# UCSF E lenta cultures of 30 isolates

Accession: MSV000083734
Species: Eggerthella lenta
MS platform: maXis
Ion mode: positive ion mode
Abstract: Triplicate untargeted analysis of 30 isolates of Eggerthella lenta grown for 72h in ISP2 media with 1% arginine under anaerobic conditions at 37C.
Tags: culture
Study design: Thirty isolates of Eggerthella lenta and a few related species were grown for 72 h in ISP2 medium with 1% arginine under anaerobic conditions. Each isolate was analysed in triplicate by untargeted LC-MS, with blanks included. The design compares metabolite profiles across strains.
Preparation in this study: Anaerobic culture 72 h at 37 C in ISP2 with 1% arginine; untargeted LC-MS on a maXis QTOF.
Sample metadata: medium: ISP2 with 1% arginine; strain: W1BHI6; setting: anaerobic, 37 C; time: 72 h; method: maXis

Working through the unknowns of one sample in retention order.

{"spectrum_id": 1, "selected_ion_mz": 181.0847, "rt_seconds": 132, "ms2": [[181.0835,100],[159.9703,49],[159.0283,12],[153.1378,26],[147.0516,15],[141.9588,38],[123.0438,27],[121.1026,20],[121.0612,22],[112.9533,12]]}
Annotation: No confident match or formula.

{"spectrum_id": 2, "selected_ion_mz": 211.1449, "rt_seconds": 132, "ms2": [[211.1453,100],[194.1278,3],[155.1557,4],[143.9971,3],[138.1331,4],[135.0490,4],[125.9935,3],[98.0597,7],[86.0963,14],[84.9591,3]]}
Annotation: Ion formula probably C11H19N2O2+.

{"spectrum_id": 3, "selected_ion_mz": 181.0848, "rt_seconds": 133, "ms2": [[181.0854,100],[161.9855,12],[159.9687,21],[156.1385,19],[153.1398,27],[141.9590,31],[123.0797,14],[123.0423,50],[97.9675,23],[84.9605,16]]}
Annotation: Not annotated.

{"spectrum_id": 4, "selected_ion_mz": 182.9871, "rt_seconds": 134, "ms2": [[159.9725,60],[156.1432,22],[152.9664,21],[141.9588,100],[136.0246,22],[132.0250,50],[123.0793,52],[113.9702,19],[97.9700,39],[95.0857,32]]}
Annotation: Reads as iron adduct ion (FeC5H7N2O2+). This scan alone may not settle the call. Estimated probability 0.66.

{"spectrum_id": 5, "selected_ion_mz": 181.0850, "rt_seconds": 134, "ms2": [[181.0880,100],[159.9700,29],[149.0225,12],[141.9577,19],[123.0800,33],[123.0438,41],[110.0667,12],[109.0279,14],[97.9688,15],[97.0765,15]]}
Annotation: Not annotated.

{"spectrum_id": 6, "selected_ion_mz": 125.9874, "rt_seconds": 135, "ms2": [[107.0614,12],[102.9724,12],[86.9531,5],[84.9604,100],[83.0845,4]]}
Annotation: Reads as inorganic or metal-containing ion. Estimated probability 0.80.

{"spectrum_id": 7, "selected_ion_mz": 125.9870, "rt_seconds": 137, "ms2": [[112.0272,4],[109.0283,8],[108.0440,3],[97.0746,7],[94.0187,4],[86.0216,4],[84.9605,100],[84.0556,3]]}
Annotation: Reads as inorganic or metal-containing ion. This scan alone may not settle the call. Estimated probability 0.78.

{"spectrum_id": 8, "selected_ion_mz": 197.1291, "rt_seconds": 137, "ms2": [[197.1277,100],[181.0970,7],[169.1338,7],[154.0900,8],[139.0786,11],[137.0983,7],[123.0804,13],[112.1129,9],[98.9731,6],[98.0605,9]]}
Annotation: Ion formula probably C10H17N2O2+.

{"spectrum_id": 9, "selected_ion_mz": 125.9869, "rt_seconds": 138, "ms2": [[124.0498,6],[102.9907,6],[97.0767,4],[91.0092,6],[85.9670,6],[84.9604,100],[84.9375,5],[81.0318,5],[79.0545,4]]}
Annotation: Reads as inorganic or metal-containing ion. This scan alone may not settle the call. Estimated probability 0.78.

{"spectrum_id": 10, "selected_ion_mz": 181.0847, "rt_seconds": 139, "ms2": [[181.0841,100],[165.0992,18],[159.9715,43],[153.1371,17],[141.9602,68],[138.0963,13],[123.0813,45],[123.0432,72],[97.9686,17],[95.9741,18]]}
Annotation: Ion formula probably C8H14NaO3+. The call may need more than this one scan.

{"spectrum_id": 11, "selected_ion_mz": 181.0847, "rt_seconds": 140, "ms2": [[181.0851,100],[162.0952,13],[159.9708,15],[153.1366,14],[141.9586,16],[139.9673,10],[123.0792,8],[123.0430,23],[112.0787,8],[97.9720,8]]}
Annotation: No annotation.

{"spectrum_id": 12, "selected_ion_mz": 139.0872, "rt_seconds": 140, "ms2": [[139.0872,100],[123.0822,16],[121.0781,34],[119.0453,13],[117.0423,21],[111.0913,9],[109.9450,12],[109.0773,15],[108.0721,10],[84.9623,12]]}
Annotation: Ion formula probably C7H11N2O+. This scan alone may not settle the call.

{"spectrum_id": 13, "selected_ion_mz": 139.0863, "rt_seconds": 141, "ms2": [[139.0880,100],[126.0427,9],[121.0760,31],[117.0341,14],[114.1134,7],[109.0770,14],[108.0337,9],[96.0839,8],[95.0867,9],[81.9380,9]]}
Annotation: Ion formula probably C7H11N2O+. This scan alone may not settle the call.

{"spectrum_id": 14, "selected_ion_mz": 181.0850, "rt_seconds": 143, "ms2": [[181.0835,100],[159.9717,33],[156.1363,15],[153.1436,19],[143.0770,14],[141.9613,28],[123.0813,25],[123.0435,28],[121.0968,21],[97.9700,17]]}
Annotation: Small ions: 123.0813 C8H11O+.

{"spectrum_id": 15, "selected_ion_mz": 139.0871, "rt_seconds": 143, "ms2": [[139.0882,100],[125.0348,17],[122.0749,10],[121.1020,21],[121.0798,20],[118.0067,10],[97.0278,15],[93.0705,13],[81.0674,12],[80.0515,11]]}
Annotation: Small ions: 93.0705 C7H9+.

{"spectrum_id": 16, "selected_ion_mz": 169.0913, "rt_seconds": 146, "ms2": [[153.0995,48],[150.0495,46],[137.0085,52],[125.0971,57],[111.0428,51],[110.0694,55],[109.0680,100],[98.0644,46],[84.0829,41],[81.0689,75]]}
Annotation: No annotation.

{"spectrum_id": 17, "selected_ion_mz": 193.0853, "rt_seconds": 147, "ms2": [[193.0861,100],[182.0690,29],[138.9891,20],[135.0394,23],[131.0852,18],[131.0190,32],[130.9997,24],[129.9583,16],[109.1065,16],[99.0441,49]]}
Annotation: Ion formula probably C11H13O3+. This scan alone may not settle the call. Some main peaks are unassigned, so the spectrum may be mixed.

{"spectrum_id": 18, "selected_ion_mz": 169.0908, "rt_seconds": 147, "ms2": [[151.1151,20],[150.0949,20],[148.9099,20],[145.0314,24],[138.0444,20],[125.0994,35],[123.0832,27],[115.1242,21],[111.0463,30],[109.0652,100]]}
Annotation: Unassigned.

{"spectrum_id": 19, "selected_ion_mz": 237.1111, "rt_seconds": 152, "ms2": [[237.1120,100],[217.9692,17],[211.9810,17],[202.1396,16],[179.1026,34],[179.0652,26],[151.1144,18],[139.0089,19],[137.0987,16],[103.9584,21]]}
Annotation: Not annotated.

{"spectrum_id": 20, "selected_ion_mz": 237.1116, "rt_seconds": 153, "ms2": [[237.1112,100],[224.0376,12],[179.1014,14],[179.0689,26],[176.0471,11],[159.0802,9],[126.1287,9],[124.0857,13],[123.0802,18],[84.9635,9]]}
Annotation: Ion formula probably C11H18NaO4+. The call may need more than this one scan.

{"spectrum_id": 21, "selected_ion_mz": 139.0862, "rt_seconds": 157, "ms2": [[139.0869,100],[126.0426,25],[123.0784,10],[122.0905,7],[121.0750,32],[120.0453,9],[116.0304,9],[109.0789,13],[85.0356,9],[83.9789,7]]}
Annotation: Ion formula probably C7H11N2O+. This scan alone may not settle the call.

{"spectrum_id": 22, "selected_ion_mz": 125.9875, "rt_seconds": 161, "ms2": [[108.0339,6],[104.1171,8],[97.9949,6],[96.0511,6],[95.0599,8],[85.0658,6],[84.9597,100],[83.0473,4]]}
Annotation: Unknown.

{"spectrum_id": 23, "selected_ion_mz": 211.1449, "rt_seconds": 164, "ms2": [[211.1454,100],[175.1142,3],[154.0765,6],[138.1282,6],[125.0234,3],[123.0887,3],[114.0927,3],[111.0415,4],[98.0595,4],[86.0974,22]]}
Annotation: [M+H]+ of C11H18N2O2; a weak lead is Cyclo(proline-leucine), CC(C)CC1NC(=O)C2CCCN2C1=O or something close to it.

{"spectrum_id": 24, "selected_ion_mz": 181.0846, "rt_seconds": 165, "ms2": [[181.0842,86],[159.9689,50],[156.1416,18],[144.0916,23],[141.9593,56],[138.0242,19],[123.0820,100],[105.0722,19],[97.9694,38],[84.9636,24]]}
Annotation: Ion formula probably C8H14NaO3+. The call may need more than this one scan. Some main peaks are unassigned, so the spectrum may be mixed.

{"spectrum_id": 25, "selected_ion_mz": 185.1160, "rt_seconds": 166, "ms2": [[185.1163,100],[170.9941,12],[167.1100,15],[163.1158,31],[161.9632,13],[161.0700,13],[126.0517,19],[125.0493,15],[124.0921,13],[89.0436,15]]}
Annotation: Not annotated.

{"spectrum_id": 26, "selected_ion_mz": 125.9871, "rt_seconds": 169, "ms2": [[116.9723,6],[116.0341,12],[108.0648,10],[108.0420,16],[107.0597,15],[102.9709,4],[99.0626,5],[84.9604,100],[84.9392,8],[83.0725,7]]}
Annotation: Reads as inorganic or metal-containing ion. Estimated probability 0.80.

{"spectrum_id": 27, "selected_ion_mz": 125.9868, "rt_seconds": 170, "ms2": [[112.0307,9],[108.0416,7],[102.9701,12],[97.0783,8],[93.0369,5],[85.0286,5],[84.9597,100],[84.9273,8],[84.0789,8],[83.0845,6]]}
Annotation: Reads as calcium adduct ion (CaC3H4NO2+). Estimated probability 0.65.

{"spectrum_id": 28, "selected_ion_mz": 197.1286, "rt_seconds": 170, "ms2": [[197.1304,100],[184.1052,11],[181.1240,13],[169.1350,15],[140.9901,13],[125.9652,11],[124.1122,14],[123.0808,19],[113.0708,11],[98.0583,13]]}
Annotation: Small ions: 124.1122 C8H14N+, 113.0708 C5H9N2O+.

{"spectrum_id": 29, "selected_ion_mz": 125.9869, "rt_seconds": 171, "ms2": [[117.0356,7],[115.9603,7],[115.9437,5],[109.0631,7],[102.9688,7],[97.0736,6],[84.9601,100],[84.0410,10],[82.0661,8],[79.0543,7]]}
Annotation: Reads as inorganic or metal-containing ion. Estimated probability 0.80.

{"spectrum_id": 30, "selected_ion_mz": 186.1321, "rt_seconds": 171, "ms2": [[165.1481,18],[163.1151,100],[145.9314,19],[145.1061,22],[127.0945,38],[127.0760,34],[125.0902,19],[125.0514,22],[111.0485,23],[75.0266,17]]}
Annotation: Unassigned.

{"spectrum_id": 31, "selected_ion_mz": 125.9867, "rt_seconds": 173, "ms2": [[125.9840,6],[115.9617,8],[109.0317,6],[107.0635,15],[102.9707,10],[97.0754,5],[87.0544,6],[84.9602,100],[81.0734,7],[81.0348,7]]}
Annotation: Reads as calcium adduct ion (CaC3H4NO2+). Estimated probability 0.65.

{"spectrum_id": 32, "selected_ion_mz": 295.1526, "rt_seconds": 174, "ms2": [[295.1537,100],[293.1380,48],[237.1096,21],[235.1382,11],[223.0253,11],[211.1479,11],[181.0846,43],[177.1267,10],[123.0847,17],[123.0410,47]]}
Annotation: Unassigned.

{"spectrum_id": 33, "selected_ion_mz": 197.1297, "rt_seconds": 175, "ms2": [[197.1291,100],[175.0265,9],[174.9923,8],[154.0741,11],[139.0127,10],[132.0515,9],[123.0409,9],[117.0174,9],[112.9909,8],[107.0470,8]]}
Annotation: Ion formula probably C10H17N2O2+. This scan alone may not settle the call.

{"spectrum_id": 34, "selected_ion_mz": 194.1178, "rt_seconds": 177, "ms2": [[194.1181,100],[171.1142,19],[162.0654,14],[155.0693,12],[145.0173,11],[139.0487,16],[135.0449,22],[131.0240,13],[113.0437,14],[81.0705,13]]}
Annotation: Ion formula probably C11H16NO2+.
